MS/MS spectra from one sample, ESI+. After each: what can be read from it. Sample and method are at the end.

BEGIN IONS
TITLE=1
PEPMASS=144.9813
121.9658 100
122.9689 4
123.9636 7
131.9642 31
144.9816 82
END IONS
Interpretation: Likely inorganic or metal-containing ion. Confidence 0.80. Eluted at 596 s.

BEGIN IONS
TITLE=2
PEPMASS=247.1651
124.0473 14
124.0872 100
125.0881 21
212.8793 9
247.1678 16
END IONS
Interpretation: Ion formula probably C12H19N6+. This scan alone may not settle the call. Confidence 0.69. Eluted at 598 s.
Assigned peaks: 124.0872 C6H10N3+ (loss of C6H9N3) | 247.1678 C12H19N6+ (precursor)

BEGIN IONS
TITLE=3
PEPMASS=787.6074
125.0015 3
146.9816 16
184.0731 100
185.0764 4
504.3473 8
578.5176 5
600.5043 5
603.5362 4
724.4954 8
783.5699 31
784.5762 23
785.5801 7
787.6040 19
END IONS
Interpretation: Ion formula probably C44H85NO8P+. Likely class: Glycerophospholipids. The selected precursor is its M+1 isotope peak. Confidence 0.86. Eluted at 599 s.

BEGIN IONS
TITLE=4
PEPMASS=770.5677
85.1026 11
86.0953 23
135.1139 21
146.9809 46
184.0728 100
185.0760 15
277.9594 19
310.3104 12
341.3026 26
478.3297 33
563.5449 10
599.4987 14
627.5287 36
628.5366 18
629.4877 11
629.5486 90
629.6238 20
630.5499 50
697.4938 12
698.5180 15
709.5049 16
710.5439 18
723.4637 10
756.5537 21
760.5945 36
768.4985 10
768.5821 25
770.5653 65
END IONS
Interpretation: Ion formula probably C43H81NO8P+. Likely class: Glycerophospholipids. Confidence 0.88. Eluted at 599 s.
Assigned peaks: 86.0953 C5H12N+ | 184.0728 C5H15NO4P+ | 310.3104 C20H40NO+ | 341.3026 C21H41O3+ | 478.3297 C24H49NO6P+ | 599.4987 C39H67O4+ (loss of C4H14NO4P) | 628.5366 C37H75NO4P+ (loss of C6H6O4) | 629.4877 C36H70O6P+ (loss of C7H11NO2) | 629.5486 C41H73O4+ (loss of C2H8NO4P) | 710.5439 C41H77NO6P+ (loss of C2H4O2) | 756.5537 C42H79NO8P+ (loss of CH2) | 770.5653 C43H81NO8P+ (precursor)

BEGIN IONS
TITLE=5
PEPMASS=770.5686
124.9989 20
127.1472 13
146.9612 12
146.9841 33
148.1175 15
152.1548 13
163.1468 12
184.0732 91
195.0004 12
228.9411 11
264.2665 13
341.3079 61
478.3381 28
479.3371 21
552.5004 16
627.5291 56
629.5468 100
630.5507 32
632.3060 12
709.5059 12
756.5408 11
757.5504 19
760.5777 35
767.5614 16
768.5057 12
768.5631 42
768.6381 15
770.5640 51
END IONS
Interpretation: Ion formula probably C43H81NO8P+. Likely class: Glycerophospholipids. Confidence 0.88. Eluted at 603 s.
Assigned peaks: 124.9989 C2H6O4P+ | 127.1472 C9H19+ | 146.9841 C4H4O4P+ | 163.1468 C12H19+ | 184.0732 C5H15NO4P+ | 264.2665 C18H34N+ | 552.5004 C34H66NO4+ | 629.5468 C41H73O4+ (loss of C2H8NO4P) | 770.5640 C43H81NO8P+ (precursor)

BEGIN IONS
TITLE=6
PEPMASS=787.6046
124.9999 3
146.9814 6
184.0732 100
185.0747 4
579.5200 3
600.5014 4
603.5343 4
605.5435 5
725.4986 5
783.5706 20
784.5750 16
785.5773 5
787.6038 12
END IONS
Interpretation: The ion is C44H85NO8P+. Likely class: Glycerophospholipids. The selected precursor is its M+1 isotope peak. Confidence 0.95. Eluted at 604 s.

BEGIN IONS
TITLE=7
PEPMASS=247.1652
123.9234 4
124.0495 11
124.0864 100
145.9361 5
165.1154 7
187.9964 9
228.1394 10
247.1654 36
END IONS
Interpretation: The ion is C12H19N6+. This scan alone may not settle the call. Confidence 0.92. Eluted at 612 s.
Assigned peaks: 124.0864 C6H10N3+ (loss of C6H9N3) | 247.1654 C12H19N6+ (precursor)

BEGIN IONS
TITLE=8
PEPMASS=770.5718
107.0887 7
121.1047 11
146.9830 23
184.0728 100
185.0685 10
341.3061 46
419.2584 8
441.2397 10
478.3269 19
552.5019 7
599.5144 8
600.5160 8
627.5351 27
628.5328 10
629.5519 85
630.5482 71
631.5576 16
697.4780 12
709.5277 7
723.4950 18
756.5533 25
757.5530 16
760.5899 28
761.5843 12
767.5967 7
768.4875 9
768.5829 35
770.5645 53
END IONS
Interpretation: Ion formula probably C43H81NO8P+. Likely class: Glycerophospholipids. Confidence 0.81. Eluted at 616 s.
Assigned peaks: 146.9830 C4H4O4P+ | 184.0728 C5H15NO4P+ | 341.3061 C21H41O3+ | 419.2584 C28H35O3+ | 441.2397 C23H38O6P+ | 478.3269 C24H49NO6P+ | 599.5144 C36H72O4P+ (loss of C7H9NO4) | 627.5351 C41H71O4+ (loss of C2H10NO4P) | 629.5519 C41H73O4+ (loss of C2H8NO4P) | 697.4780 C39H70O8P+ (loss of C4H11N) | 756.5533 C42H79NO8P+ (loss of CH2) | 770.5645 C43H81NO8P+ (precursor)

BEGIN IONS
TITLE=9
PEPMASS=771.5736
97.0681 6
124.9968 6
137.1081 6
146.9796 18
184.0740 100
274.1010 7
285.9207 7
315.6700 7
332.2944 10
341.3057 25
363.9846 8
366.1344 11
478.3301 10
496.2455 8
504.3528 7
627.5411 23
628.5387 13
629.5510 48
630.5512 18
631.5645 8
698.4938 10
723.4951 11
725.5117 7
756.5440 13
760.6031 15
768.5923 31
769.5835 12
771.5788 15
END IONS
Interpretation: Ion formula probably C43H81NO8P+. Likely class: Glycerophospholipids. The selected precursor is its M+1 isotope peak. Confidence 0.82. Eluted at 617 s.

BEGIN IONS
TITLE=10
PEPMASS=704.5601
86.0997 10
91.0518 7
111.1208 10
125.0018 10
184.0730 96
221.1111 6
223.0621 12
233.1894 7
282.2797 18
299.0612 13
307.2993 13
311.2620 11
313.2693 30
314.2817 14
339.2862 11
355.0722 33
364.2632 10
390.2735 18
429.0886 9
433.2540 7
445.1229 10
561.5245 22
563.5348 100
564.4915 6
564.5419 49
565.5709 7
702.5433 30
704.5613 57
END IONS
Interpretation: Ion formula probably C39H79NO7P+. Likely class: Glycerophospholipids. Confidence 0.75. Eluted at 619 s.
Assigned peaks: 184.0730 C5H15NO4P+ | 233.1894 C16H25O+ | 282.2797 C18H36NO+ | 307.2993 C21H39O+ | 314.2817 C22H36N+ | 339.2862 C21H39O3+ | 390.2735 C20H41NO4P+ | 561.5245 C37H69O3+ (loss of C2H10NO4P) | 563.5348 C37H71O3+ (loss of C2H8NO4P) | 704.5613 C39H79NO7P+ (precursor)

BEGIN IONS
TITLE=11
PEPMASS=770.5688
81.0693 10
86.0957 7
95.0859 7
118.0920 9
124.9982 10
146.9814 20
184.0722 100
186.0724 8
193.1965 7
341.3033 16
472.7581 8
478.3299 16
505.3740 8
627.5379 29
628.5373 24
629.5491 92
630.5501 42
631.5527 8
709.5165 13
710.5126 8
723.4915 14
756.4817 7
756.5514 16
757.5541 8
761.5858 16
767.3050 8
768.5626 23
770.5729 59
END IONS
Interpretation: Ion formula probably C43H81NO8P+. Likely class: Glycerophospholipids. Confidence 0.87. Eluted at 620 s.
Assigned peaks: 81.0693 C6H9+ | 86.0957 C5H12N+ | 95.0859 C7H11+ | 184.0722 C5H15NO4P+ | 341.3033 C21H41O3+ | 478.3299 C24H49NO6P+ | 627.5379 C41H71O4+ (loss of C2H10NO4P) | 628.5373 C37H75NO4P+ (loss of C6H6O4) | 629.5491 C41H73O4+ (loss of C2H8NO4P) | 709.5165 C41H74O7P+ (loss of C2H7NO) | 710.5126 C40H73NO7P+ (loss of C3H8O) | 756.5514 C42H79NO8P+ (loss of CH2) | 770.5729 C43H81NO8P+ (precursor)

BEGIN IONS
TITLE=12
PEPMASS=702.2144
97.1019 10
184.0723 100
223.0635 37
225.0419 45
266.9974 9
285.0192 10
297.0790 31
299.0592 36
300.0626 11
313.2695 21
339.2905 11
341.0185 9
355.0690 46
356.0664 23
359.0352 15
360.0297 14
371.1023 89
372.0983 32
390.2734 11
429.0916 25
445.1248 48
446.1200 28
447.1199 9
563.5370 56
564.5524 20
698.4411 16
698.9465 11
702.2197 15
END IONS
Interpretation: Likely siloxane background ion. This scan alone may not settle the call. Confidence 0.93. Eluted at 622 s.

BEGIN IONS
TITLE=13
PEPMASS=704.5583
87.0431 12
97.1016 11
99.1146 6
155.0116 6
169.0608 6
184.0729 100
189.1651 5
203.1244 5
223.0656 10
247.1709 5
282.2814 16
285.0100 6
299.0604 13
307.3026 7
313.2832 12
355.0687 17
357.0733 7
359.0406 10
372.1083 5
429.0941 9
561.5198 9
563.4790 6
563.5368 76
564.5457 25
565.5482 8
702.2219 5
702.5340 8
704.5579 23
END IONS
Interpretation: Ion formula probably C39H79NO7P+. Likely class: Glycerophospholipids. Confidence 0.64. Eluted at 625 s.
Assigned peaks: 87.0431 C4H7O2+ | 97.1016 C7H13+ | 169.0608 C5H14O4P+ | 184.0729 C5H15NO4P+ | 561.5198 C37H69O3+ (loss of C2H10NO4P) | 563.4790 C32H68O5P+ (loss of C7H11NO2) | 563.5368 C37H71O3+ (loss of C2H8NO4P) | 704.5579 C39H79NO7P+ (precursor)

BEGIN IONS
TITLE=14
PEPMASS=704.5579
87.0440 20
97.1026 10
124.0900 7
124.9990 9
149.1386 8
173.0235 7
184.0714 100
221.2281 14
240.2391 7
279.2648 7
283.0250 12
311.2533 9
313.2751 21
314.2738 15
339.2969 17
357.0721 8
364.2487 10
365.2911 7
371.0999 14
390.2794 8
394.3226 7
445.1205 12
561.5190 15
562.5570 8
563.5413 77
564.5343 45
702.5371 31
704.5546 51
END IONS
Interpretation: Ion formula probably C39H79NO7P+. Likely class: Glycerophospholipids. Confidence 0.78. Eluted at 628 s.
Assigned peaks: 87.0440 C4H7O2+ | 124.9990 C2H6O4P+ | 313.2751 C19H37O3+ | 364.2487 C21H34NO4+ | 562.5570 C37H72NO2+ (loss of C2H7O5P) | 563.5413 C37H71O3+ (loss of C2H8NO4P) | 564.5343 C36H70NO3+ (loss of C3H9O4P) | 704.5546 C39H79NO7P+ (precursor)

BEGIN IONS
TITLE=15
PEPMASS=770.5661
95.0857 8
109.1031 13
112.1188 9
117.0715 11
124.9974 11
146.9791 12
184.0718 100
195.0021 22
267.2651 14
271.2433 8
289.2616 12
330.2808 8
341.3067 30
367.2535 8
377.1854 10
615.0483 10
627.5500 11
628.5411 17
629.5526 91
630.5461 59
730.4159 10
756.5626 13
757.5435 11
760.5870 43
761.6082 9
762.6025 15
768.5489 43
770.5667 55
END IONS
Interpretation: Ion formula probably C43H81NO8P+. Likely class: Glycerophospholipids. Confidence 0.90. Eluted at 628 s.
Assigned peaks: 95.0857 C7H11+ | 184.0718 C5H15NO4P+ | 271.2433 C20H31+ | 330.2808 C22H36NO+ | 377.1854 C21H30O4P+ | 628.5411 C37H75NO4P+ (loss of C6H6O4) | 629.5526 C41H73O4+ (loss of C2H8NO4P) | 630.5461 C40H72NO4+ (loss of C3H9O4P) | 770.5667 C43H81NO8P+ (precursor)

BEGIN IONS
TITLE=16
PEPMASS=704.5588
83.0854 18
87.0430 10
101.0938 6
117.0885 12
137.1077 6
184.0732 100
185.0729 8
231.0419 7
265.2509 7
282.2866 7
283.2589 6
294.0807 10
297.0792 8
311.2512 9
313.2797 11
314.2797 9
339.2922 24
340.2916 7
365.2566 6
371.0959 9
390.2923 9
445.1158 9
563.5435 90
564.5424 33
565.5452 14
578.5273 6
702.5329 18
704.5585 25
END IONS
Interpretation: Ion formula probably C39H79NO7P+. Confidence 0.80. Eluted at 629 s.
Assigned peaks: 83.0854 C6H11+ | 87.0430 C4H7O2+ | 184.0732 C5H15NO4P+ | 265.2509 C18H33O+ | 578.5273 C33H73NO4P+ (loss of C6H6O3) | 704.5585 C39H79NO7P+ (precursor)

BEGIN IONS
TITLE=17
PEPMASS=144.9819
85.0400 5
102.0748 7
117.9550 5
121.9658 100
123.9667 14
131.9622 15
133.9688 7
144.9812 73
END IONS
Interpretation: Likely inorganic or metal-containing ion. Confidence 0.80. Eluted at 630 s.

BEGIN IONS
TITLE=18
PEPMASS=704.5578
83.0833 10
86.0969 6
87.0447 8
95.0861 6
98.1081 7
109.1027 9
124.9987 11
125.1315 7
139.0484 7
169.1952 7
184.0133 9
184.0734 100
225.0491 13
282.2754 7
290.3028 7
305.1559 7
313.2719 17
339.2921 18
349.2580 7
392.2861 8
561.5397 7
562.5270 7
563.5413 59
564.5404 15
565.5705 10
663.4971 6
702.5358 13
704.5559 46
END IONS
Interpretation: Ion formula probably C39H79NO7P+. Likely class: Glycerophospholipids. Confidence 0.81. Eluted at 630 s.
Assigned peaks: 86.0969 C5H12N+ | 87.0447 C4H7O2+ | 95.0861 C7H11+ | 124.9987 C2H6O4P+ | 125.1315 C9H17+ | 169.1952 C12H25+ | 184.0734 C5H15NO4P+ | 313.2719 C19H37O3+ | 562.5270 C33H73NO3P+ (loss of C6H6O4) | 563.5413 C37H71O3+ (loss of C2H8NO4P) | 704.5559 C39H79NO7P+ (precursor)

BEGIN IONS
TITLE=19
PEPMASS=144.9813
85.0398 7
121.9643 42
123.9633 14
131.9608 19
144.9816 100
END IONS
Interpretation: Likely inorganic or metal-containing ion. Confidence 0.80. Eluted at 631 s.

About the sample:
MS platform: maXis
Study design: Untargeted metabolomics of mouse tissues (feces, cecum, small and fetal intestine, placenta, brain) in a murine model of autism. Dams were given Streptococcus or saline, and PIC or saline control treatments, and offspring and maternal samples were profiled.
Run type: blank
Study: CalTech murine model autism study
